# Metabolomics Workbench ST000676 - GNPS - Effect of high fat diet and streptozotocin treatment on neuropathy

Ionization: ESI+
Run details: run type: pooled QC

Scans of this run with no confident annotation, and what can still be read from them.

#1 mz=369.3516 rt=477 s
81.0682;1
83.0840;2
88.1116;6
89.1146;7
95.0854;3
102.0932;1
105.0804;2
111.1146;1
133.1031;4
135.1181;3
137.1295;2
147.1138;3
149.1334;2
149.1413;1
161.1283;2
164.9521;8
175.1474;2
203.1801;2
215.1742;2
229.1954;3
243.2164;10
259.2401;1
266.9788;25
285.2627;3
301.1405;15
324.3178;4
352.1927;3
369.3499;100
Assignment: Tentative composition C27H45+. May be an in-source fragment.

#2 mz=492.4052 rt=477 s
60.0826;3
102.1282;100 (C6H16N+)
149.0215;4
391.2842;10 (C24H39O4+)
411.0971;4
475.3046;3
492.4053;75 (C30H54NO4+ (precursor))
Assignment: Tentative composition C30H54NO4+. This scan alone may not settle the call. Estimated probability 0.66.

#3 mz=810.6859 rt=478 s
184.0716;4
264.2686;20 (C18H34N+)
282.2791;2
600.6070;2
612.6077;15 (C42H78NO+)
614.6272;2
630.6199;46 (C42H80NO2+)
648.6284;7 (C42H82NO3+)
669.6125;2
792.6732;100 (C48H90NO7+)
810.6762;54 (C48H92NO8+ (precursor))
Assignment: A weak lead: HexCer 42:2;O2, C48H91NO8, [M+H]+. Estimated probability 0.55.

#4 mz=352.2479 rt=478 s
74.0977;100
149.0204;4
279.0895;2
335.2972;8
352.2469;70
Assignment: The ion is C20H34NO4+. This scan alone may not settle the call.

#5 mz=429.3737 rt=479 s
57.0722;1
88.1115;1
135.0818;1
149.0936;2
163.1114;4 (C11H15O+)
165.0901;17 (C10H13O2+)
173.1348;1
175.1149;1
177.0938;2
177.1253;2
187.1086;1
191.1076;2 (C12H15O2+)
193.1127;1
201.1288;1
205.1208;3 (C13H17O2+)
215.1396;1
219.1402;1
233.1545;1 (C15H21O2+)
275.2050;1
289.2124;1
331.2668;1
345.2728;1
373.3167;1
401.3376;1
401.3475;2
401.3706;1
411.3651;2
429.3743;100 (C29H49O2+ (precursor))
Assignment: The ion is C29H49O2+. Class: Prenol lipids. This scan alone may not settle the call. Estimated probability 0.97.
Possible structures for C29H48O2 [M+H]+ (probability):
  Cc1c(C)c2c(c(C)c1O)C=CC(C)(CCCC(C)CCCC(C)CCCC(C)C)O2 (24%)
  C=C(C)C(CCC(C)CCCC(C)C)CCC1(C)CCc2c(C)c(O)c(C)c(C)c2O1 (4%)
  not listed (72%)

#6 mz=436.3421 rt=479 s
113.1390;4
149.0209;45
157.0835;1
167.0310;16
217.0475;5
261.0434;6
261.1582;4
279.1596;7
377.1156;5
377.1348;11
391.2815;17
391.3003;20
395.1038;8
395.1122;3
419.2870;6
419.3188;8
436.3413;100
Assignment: The ion is C26H46NO4+. This scan alone may not settle the call.

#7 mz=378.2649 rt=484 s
83.0855;12 (C6H11+)
84.0828;6
100.1113;81 (C6H14N+)
149.0172;4
205.0881;6
262.0489;5
262.0591;3
279.1570;7 (C16H23O4+)
343.2330;11
361.2230;6
378.2605;100 (C22H36NO4+ (precursor))
Assignment: Likely formula C22H35NO4 ([M+H]+, ion C22H36NO4+). Class: Benzene and substituted derivatives. Estimated probability 0.81.

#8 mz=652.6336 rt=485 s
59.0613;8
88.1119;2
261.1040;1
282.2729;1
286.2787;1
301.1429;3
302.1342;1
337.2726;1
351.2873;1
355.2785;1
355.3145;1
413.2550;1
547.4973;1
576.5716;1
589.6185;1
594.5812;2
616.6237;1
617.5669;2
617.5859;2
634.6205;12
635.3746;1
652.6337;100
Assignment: Candidate ion formulas, none certain: C40H82N3O3+, score 0.14. Neutral losses: H2O to 634.6205. Low-mass fragments fit 88.1119 C5H14N+, 59.0613 C2H7N2+.

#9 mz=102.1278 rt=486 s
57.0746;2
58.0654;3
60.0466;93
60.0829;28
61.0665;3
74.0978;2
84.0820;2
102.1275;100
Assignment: Tentative composition C6H16N+.

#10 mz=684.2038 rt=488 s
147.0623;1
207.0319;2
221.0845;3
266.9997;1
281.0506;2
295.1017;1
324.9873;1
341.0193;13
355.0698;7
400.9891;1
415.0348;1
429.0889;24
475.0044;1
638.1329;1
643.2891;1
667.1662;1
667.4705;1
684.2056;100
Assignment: Likely siloxane background ion. Estimated probability 0.95.

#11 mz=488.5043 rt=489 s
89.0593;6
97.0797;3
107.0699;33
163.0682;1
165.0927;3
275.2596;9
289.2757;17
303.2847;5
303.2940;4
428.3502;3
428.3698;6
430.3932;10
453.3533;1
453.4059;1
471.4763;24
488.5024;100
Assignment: Neutral losses: NH3 to 471.4763. Low-mass fragments fit 107.0699 C4H11O3+, 89.0593 C4H9O2+. Often a marker: 89.0593 (polyethylene glycol unit); isomers are possible.

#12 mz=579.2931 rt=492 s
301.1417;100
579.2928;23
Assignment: Tentative composition C32H44NaO8+. This scan alone may not settle the call. Estimated probability 0.89.

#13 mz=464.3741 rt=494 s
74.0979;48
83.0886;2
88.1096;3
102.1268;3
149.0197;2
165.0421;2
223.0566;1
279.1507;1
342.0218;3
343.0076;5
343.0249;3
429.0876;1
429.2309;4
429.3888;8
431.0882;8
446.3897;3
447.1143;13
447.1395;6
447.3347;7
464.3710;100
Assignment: Tentative composition C28H50NO4+. This scan alone may not settle the call.

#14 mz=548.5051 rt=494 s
107.0486;16 (C7H7O+)
149.0590;34 (C9H9O2+)
163.1109;5 (C11H15O+)
167.0693;20 (C9H11O3+)
205.1222;3
219.1747;3
419.3528;84 (C27H47O3+)
475.4160;100 (C31H55O3+)
531.4788;15 (C35H63O3+)
548.5051;85 (C35H66NO3+ (precursor))
Assignment: Likely Irganox 1076, CCCCCCCCCCCCCCCCCCOC(=O)CCc1cc(C(C)(C)C)c(O)c(C(C)(C)C)c1 or a close isomer (C35H62O3, [M+NH4]+). Class: Fatty Acyls. Estimated probability 0.77.
Possible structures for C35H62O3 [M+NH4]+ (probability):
  Irganox 1076, CCCCCCCCCCCCCCCCCCOC(=O)CCc1cc(C(C)(C)C)c(O)c(C(C)(C)C)c1 (77%)
  octadecyl 3-(2,3-ditert-butyl-4-hydroxyphenyl)propanoate, CCCCCCCCCCCCCCCCCCOC(=O)CCc1ccc(O)c(C(C)(C)C)c1C(C)(C)C (3%)
  not listed (20%)

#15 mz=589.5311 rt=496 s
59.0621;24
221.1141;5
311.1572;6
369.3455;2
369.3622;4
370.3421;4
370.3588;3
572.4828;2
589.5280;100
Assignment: The ion is C37H69N2O3+. This ion alone may not settle the call.

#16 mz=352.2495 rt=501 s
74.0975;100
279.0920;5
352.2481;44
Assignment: The ion is C20H34NO4+. This scan alone may not settle the call.

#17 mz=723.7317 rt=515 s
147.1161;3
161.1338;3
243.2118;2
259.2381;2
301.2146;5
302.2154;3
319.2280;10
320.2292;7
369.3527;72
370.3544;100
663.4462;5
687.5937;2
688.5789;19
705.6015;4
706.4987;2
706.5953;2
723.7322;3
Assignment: Candidate ion formulas, none certain: C46H95N2O3+, score 0.27.

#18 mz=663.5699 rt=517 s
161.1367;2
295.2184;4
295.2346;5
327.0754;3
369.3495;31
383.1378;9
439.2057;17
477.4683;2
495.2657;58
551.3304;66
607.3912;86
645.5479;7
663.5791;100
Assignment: The ion is C45H75O3+. This scan alone may not settle the call.

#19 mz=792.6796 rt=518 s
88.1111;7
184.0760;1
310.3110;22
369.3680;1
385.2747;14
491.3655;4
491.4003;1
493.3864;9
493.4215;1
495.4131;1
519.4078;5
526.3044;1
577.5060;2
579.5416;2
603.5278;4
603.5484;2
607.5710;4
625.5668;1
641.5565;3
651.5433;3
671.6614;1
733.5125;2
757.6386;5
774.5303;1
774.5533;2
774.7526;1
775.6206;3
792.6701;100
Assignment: Neutral losses: H2O + NH3 to 757.6386. Low-mass fragments fit 88.1111 C5H14N+.
